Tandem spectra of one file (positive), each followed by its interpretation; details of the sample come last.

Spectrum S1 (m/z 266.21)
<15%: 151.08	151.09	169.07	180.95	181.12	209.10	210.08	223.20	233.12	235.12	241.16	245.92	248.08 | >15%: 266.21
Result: Tentative composition C14H29NNaO2+. Another ion of the same compound would help confirm this. Elutes at 3.9 min.

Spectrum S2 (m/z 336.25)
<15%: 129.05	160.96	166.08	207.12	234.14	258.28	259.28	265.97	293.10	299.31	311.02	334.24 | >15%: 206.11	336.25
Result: Tentative composition C20H34NO3+. A better scan would help confirm this. Elutes at 5.3 min.

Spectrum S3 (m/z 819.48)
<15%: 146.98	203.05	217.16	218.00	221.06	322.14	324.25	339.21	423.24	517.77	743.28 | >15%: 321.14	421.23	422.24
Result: Tentative composition C36H78NaO14P2+. A better scan would help confirm this. Estimated probability 0.89. Elutes at 5.7 min.

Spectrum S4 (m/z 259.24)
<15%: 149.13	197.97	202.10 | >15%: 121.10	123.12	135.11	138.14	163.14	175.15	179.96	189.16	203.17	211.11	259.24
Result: Tentative composition C19H31+. Elutes at 4.5 min.

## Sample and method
Species: Cyanobacteria
Instrument: maXis
Study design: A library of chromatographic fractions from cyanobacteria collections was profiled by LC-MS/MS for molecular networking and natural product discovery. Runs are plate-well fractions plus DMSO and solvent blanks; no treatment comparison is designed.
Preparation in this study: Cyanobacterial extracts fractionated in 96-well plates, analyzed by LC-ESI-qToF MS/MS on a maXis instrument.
Method: LC-ESI-qToF MS/MS, maXis
Project: Cyanobacteria
